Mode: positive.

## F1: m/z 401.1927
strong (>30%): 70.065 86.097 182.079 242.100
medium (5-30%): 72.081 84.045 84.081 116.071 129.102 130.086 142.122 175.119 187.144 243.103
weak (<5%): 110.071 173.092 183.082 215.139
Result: By mass alone: 116.071 C5H10NO2+, 86.097 C5H12N+, 70.065 C4H8N+. Commonly read as 86.097 (leucine or isoleucine immonium), 70.065 (proline immonium), though other structures fit. Eluted at 0.6 min.

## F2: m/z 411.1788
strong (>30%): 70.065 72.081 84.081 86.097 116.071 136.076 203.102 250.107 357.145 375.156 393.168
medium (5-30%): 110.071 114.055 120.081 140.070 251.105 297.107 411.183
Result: Losses from the precursor: H2O to 393.168. By mass alone: 116.071 C5H10NO2+, 84.081 C5H10N+, 70.065 C4H8N+. Commonly read as 84.081 (lysine or pipecolate immonium), 70.065 (proline immonium), though other structures fit. Eluted at 0.6 min.

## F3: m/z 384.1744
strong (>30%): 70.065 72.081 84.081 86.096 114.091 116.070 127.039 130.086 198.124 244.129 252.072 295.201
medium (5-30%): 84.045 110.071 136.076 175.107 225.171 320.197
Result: Tentatively Thr-Thr-Tyr, CC(O)C(N)C(=O)NC(C(=O)NC(Cc1ccc(O)cc1)C(=O)O)C(C)O or a related isomer (C17H25N3O7, [M+H]+). Eluted at 0.7 min.
Chance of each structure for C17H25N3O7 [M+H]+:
  35% Thr-Thr-Tyr, CC(O)C(N)C(=O)NC(C(=O)NC(Cc1ccc(O)cc1)C(=O)O)C(C)O
  65% not listed

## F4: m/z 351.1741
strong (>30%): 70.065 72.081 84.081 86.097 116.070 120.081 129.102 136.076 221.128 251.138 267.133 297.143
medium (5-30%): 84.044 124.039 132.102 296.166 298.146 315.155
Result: C14H27N2O8+; most likely C14H26N2O8 as [M+H]+. No structure assigned. Eluted at 0.7 min.
Chance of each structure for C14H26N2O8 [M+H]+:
  10% CC(C)CC(NC(=O)CNCC(=O)C(O)C(O)C(O)CO)C(=O)O (in silico)
  3% CCC(C)C(NC(=O)CNCC(=O)C(O)C(O)C(O)CO)C(=O)O (in silico)
  87% not listed

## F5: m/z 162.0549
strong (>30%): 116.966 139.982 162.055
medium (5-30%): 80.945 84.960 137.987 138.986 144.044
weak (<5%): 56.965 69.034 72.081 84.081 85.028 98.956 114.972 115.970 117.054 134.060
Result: The ion is C9H8NO2+. This scan alone may not settle the call. Much of the strong signal is not assigned to this ion. Eluted at 0.7 min.

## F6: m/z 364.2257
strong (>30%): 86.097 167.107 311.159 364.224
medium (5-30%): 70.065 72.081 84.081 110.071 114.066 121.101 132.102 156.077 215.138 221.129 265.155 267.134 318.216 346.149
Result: By mass alone: 86.097 C5H12N+, 84.081 C5H10N+, 70.065 C4H8N+. Commonly read as 86.097 (leucine or isoleucine immonium), 84.081 (lysine or pipecolate immonium), 70.065 (proline immonium), though other structures fit. Eluted at 0.8 min.

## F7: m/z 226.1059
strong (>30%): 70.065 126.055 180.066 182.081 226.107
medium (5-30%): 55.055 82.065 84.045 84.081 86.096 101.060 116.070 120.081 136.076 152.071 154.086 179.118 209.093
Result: C11H16NO4+; most likely C11H15NO4 as [M+H]+. No structure assigned. This scan alone may not settle the call. Eluted at 0.7 min.

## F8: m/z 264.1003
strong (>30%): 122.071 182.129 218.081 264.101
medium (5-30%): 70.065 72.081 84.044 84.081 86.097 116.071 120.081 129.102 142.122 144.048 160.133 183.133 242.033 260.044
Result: By mass alone: 86.097 C5H12N+, 84.081 C5H10N+, 70.065 C4H8N+. Commonly read as 86.097 (leucine or isoleucine immonium), 84.081 (lysine or pipecolate immonium), 70.065 (proline immonium), though other structures fit. Eluted at 0.7 min.

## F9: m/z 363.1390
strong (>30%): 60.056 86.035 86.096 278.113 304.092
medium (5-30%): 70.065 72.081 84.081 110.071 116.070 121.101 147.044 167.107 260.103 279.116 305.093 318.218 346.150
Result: By mass alone: 86.096 C5H12N+, 84.081 C5H10N+, 70.065 C4H8N+. Commonly read as 86.096 (leucine or isoleucine immonium), 84.081 (lysine or pipecolate immonium), 70.065 (proline immonium), though other structures fit. Eluted at 0.7 min.

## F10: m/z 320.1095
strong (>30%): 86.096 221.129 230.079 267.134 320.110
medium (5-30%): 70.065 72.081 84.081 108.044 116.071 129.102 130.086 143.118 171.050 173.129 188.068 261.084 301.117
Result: C14H19NNaO6+; most likely C14H19NO6 as [M+Na]+. No structure assigned. Eluted at 0.6 min.

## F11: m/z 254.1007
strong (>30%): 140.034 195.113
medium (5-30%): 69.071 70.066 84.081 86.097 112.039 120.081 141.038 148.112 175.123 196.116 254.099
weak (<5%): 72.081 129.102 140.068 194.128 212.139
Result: C12H16NO5+; most likely C12H15NO5 as [M+H]+. No structure assigned. Eluted at 0.7 min.

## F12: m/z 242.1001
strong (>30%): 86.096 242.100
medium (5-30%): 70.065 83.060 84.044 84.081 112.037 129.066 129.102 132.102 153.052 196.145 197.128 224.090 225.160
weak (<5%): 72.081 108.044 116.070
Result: [M+Na]+ of C9H17NO5, probably pantothenic acid, CC(C)(CO)C(O)C(=O)NCCC(=O)O. Eluted at 0.6 min.
Chance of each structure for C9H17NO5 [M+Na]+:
  73% pantothenic acid, CC(C)(CO)C(O)C(=O)NCCC(=O)O
  27% not listed

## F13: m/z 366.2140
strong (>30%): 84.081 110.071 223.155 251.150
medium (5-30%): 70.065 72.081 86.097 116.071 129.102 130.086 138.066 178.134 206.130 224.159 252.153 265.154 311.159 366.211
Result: C17H28N5O4+; most likely C17H27N5O4 as [M+H]+. No structure assigned. Eluted at 0.6 min.
Chance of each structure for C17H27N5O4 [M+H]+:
  17% CCC(C)C(NC(=O)C(N)Cc1cnc[nH]1)C(=O)N1CCCC1C(=O)O
  16% CC(C)CC(NC(=O)C(N)Cc1cnc[nH]1)C(=O)N1CCCC1C(=O)O
  67% not listed

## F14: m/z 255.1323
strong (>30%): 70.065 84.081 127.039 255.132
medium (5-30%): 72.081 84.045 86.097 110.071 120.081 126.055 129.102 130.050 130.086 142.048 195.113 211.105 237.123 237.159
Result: Candidate ion formulas, none certain: C12H19N2O4+ (score 0.57, explains 71%). Top candidate: [M+H]+ of C12H18N2O4. Losses from the precursor: H2O to 237.123. By mass alone: 86.097 C5H12N+, 84.081 C5H10N+, 70.065 C4H8N+. Commonly read as 86.097 (leucine or isoleucine immonium), 84.081 (lysine or pipecolate immonium), 70.065 (proline immonium), though other structures fit. Eluted at 0.7 min.

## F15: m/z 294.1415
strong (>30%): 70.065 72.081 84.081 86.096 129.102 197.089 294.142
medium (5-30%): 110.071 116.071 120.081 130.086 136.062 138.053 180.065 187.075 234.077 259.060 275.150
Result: C12H21N3NaO4+; most likely C12H21N3O4 as [M+Na]+. No structure assigned. Another ion of the same compound would help confirm this. Eluted at 0.7 min.

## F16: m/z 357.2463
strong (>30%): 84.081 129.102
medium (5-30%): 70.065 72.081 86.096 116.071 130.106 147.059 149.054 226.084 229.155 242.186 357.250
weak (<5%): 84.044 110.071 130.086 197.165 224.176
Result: Best ion formula, uncertain: C17H33N4O4+. Eluted at 0.7 min.

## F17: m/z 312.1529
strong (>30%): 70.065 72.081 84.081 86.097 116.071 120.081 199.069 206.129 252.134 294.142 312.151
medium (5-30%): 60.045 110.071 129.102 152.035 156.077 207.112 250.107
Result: Candidate ion formulas, none certain: C12H23N3NaO5+ (score 0.29, explains 96%). Losses from the precursor: H2O to 294.142. By mass alone: 86.097 C5H12N+, 84.081 C5H10N+, 70.065 C4H8N+. Commonly read as 86.097 (leucine or isoleucine immonium), 84.081 (lysine or pipecolate immonium), 70.065 (proline immonium), though other structures fit. Eluted at 0.8 min.

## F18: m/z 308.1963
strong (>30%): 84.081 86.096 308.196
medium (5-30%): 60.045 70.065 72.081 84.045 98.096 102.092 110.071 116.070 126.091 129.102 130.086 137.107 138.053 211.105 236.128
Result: Best ion formula, uncertain: C16H26N3O3+. This scan alone may not settle the call. Eluted at 0.8 min.

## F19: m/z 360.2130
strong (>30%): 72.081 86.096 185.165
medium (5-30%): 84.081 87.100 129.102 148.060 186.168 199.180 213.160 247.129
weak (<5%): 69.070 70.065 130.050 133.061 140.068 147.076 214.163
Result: Tentatively Ile-Val-Glu, CCC(C)C(N)C(=O)NC(C(=O)NC(CCC(=O)O)C(=O)O)C(C)C or a related isomer (C16H29N3O6, [M+H]+). Eluted at 0.6 min.
Chance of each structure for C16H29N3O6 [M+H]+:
  18% Leu-Val-Glu, CC(C)CC(N)C(=O)NC(C(=O)NC(CCC(=O)O)C(=O)O)C(C)C
  9% Ile-Val-Glu, CCC(C)C(N)C(=O)NC(C(=O)NC(CCC(=O)O)C(=O)O)C(C)C
  4% Val-Leu-Glu, CC(C)CC(NC(=O)C(N)C(C)C)C(=O)NC(CCC(=O)O)C(=O)O
  69% not listed

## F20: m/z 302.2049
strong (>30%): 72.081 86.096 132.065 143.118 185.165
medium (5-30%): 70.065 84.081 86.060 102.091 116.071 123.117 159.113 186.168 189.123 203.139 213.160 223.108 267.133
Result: C14H28N3O4+; most likely C14H27N3O4 as [M+H]+. No structure assigned. Eluted at 0.8 min.

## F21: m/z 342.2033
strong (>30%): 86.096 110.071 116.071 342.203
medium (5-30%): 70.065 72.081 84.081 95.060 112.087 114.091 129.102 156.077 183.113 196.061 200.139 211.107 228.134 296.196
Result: Best ion formula, uncertain: C16H28N3O5+. Eluted at 0.8 min.

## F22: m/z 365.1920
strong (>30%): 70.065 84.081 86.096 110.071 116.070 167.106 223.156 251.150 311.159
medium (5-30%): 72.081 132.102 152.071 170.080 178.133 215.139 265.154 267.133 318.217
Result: Best ion formula, uncertain: C15H29N2O8+. This scan alone may not settle the call. Eluted at 0.7 min.

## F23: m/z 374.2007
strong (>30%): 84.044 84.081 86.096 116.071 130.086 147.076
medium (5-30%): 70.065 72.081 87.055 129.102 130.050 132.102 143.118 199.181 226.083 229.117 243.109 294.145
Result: By mass alone: 147.076 C5H11N2O3+, 86.096 C5H12N+, 84.081 C5H10N+. Commonly read as 86.096 (leucine or isoleucine immonium), 84.081 (lysine or pipecolate immonium), though other structures fit. Eluted at 0.7 min.

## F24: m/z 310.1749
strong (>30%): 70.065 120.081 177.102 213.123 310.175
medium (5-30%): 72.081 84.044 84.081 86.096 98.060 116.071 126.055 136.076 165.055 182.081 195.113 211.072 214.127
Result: Tentatively Pro-Pro-Pro, O=C(O)C1CCCN1C(=O)C1CCCN1C(=O)C1CCCN1 or a related isomer (C15H23N3O4, [M+H]+). Eluted at 0.6 min.
Chance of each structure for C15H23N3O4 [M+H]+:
  61% Pro-Pro-Pro, O=C(O)C1CCCN1C(=O)C1CCCN1C(=O)C1CCCN1
  39% not listed

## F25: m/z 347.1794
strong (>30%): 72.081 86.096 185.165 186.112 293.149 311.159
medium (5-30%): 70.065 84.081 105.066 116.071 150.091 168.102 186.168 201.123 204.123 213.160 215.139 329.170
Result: Best ion formula, uncertain: C15H27N2O7+. This scan alone may not settle the call. Eluted at 0.7 min.

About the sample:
Organism: Mus musculus
Mass spectrometer: Q Exactive
Study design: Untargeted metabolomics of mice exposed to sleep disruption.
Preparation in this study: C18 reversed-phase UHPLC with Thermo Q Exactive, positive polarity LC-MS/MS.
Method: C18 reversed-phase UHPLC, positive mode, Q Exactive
Treatment: sleep disruption (group not specified)
Strain: C57BL/6N
Dataset: ONR MouseStudy
Repository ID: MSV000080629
